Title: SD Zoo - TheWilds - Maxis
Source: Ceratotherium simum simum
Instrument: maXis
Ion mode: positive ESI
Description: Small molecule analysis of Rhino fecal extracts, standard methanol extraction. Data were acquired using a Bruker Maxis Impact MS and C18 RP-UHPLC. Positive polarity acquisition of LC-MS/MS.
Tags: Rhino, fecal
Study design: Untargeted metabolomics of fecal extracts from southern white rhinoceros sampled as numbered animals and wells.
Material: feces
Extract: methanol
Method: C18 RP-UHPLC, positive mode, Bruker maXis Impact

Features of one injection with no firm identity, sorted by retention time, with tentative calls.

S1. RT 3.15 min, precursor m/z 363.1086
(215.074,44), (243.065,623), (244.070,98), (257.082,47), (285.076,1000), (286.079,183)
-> C18H19O8+; most likely C18H18O8 as [M+H]+. No structure assigned.
Peaks:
  285.076 = C16H13O5+ (C2H6O3 lost)
  257.082 = C15H13O4+
  243.065 = C14H11O4+

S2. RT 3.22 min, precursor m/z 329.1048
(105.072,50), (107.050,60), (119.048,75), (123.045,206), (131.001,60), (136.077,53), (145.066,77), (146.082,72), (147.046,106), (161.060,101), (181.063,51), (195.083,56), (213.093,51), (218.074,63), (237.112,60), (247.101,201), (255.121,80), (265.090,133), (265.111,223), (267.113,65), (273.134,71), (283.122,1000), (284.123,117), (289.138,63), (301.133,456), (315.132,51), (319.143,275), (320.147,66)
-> Tentative composition C18H17O6+. A better scan would help confirm this. Some main peaks are unassigned, so the spectrum may be mixed.

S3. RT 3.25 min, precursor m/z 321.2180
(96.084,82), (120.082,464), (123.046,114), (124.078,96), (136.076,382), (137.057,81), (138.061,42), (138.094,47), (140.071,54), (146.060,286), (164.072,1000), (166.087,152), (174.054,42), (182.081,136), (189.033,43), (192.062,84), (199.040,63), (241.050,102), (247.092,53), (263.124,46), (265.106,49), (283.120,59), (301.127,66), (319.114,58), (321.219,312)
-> Tentative composition C18H29N2O3+.
Peaks:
  321.219 = precursor
  182.081 = C9H12NO3+
  166.087 = C9H12NO2+
  164.072 = C9H10NO2+
  146.060 = C9H8NO+
  140.071 = C7H10NO2+
  136.076 = C8H10NO+
  124.078 = C7H10NO+
  120.082 = C8H10N+

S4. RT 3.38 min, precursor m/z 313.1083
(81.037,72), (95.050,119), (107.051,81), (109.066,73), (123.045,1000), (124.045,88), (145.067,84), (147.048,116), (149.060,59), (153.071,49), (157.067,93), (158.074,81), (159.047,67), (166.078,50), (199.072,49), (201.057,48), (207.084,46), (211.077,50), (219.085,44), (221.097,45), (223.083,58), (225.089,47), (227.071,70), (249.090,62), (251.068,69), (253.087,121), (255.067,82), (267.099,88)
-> C18H17O5+; most likely C18H16O5 as [M+H]+. No structure assigned.
Peaks:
  255.067 = C15H11O4+ (C3H6O lost)
  253.087 = C16H13O3+ (C2H4O2 lost)
  249.090 = C17H13O2+ (CH2O2 + H2O lost)
  227.071 = C14H11O3+ (C4H6O2 lost)
  221.097 = C16H13O+ (C2H4O4 lost)
  211.077 = C14H11O2+
  201.057 = C12H9O3+
  153.071 = C12H9+
  149.060 = C9H9O2+
  145.067 = C10H9O+
  109.066 = C7H9O+
  95.050 = C6H7O+

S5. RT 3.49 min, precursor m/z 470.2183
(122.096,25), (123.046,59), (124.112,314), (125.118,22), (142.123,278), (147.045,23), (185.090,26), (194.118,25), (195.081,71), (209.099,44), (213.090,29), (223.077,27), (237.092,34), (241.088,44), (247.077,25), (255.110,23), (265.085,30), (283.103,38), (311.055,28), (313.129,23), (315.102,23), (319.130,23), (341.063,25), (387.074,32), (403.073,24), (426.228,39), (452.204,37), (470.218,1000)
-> C26H32NO7+; most likely C26H31NO7 as [M+H]+. No structure assigned.
Peaks:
  470.218 = precursor
  426.228 = C25H32NO5+ (CO2 lost)
  313.129 = C15H21O7+
  311.055 = C17H11O6+
  247.077 = C17H11O2+
  241.088 = C15H13O3+
  237.092 = C16H13O2+
  223.077 = C15H11O2+
  209.099 = C15H13O+
  195.081 = C14H11O+
  194.118 = C11H16NO2+
  147.045 = C9H7O2+
  142.123 = C8H16NO+
  124.112 = C8H14N+
  122.096 = C8H12N+

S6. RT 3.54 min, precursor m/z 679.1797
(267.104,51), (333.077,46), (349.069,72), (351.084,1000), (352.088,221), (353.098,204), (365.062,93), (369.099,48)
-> Tentative composition C36H32NaO12+.
Peaks:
  267.104 = C17H15O3+

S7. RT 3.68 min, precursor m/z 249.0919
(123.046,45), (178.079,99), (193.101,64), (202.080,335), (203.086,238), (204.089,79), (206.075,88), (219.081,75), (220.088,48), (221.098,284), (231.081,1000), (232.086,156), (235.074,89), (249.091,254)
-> C17H13O2+; most likely C17H12O2 as [M+H]+. No structure assigned.
Peaks:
  249.091 = precursor
  231.081 = C17H11O+ (H2O lost)
  221.098 = C16H13O+ (CO lost)
  219.081 = C16H11O+ (CH2O lost)
  203.086 = C16H11+ (CH2O2 lost)
  193.101 = C15H13+ (C2O2 lost)
Ranked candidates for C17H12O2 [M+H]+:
  3,3'-spirobi[indene]-4,4'-diol, Oc1cccc2c1C1(C=C2)C=Cc2cccc(O)c21: 8%
  10,12-dihydrobenzo[b]xanthen-9-one, O=C1C=Cc2cc3c(cc2C1)Cc1ccccc1O3: 6%
  other: 86%

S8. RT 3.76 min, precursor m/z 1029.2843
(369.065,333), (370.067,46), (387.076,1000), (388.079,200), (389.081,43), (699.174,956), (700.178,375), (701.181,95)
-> C46H54NaO25+; most likely C46H54O25 as [M+Na]+. No structure assigned. Another ion of the same compound would help confirm this.

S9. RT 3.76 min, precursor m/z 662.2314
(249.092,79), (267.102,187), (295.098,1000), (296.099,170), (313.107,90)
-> Ranked ion formulas (unconfirmed): C28H40NO17+ 0.52. Top candidate: [M+NH4]+ of C28H36O17. If C28H40NO17+: fragment formulas: 313.107 C18H17O5+, 295.098 C18H15O4+, 267.102 C17H15O3+, 249.092 C17H13O2+. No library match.

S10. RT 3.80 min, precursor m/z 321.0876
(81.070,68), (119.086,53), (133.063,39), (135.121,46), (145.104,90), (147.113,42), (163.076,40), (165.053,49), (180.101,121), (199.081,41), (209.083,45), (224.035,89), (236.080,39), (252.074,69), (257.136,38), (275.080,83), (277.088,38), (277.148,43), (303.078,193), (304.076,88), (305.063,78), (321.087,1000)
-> Tentative composition C18H13N2O4+. A better scan would help confirm this.

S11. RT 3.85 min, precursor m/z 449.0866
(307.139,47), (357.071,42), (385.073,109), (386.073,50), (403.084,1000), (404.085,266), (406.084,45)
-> Tentative composition C24H17O9+. A better scan would help confirm this.
Peaks:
  403.084 = C23H15O7+ (CH2O2 lost)
  385.073 = C23H13O6+ (CH2O2 + H2O lost)

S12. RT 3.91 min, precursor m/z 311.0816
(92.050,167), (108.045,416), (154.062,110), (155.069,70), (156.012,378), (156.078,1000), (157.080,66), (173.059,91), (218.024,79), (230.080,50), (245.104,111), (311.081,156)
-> [M+H]+ of C12H14N4O4S, probably Sulfadimethoxine, COc1cc(NS(=O)(=O)c2ccc(N)cc2)nc(OC)n1. Likely class: Benzene and substituted derivatives.
Peaks:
  311.081 = precursor
  245.104 = C12H13N4O2+ (H2O2S lost)
  218.024 = C6H8N3O4S+ (*S(=O)(=O)Nc1cc(OC)nc(OC)n1)
  156.078 = C6H10N3O2+ (*Nc1cc(OC)nc(OC)n1)
  156.012 = C6H6NO2S+ (*S(=O)(=O)c1ccc(N)cc1)
  154.062 = C6H8N3O2+ (*Nc1cc(OC)nc(OC)n1)
  108.045 = C6H6NO+
  92.050 = C6H6N+ (*c1ccc(N)cc1)
Ranked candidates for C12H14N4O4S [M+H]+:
  Sulfadimethoxine, COc1cc(NS(=O)(=O)c2ccc(N)cc2)nc(OC)n1: 79%
  sulphamoprine, COc1cc(OC)nc(NS(=O)(=O)c2ccc(N)cc2)n1: 9%
  Sulfadoxine, COc1ncnc(NS(=O)(=O)c2ccc(N)cc2)c1OC: 5%
  other: 7%

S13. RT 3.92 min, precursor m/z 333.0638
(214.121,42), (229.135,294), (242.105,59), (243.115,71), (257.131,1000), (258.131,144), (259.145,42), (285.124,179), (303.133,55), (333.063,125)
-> The ion is C12H14N4NaO4S+. Another ion of the same compound would help confirm this. Some main peaks are unassigned, so the spectrum may be mixed.

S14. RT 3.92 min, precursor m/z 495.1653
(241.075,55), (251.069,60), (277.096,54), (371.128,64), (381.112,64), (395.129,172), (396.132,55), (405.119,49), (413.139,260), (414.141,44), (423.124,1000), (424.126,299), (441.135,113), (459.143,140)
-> Tentative composition C27H27O9+.
Peaks:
  459.143 = C27H23O7+ (2 H2O lost)
  441.135 = C27H21O6+ (3 H2O lost)
  423.124 = C27H19O5+ (H8O4 lost)
  413.139 = C26H21O5+ (CH6O4 lost)
  405.119 = C20H21O9+ (C7H6 lost)
  395.129 = C26H19O4+
  381.112 = C25H17O4+
  371.128 = C24H19O4+

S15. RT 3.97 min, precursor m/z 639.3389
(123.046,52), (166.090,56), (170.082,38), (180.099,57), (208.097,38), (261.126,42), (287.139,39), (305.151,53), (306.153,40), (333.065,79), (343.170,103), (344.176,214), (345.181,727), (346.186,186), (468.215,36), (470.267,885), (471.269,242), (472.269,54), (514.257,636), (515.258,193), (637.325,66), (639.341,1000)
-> Tentative composition C34H47N4O8+.
Peaks:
  639.341 = precursor
  470.267 = C26H36N3O5+
  468.215 = C25H30N3O6+
  306.153 = C20H20NO2+
  305.151 = C16H21N2O4+
  261.126 = C14H17N2O3+
  180.099 = C5H14N3O4+
  170.082 = C8H12NO3+
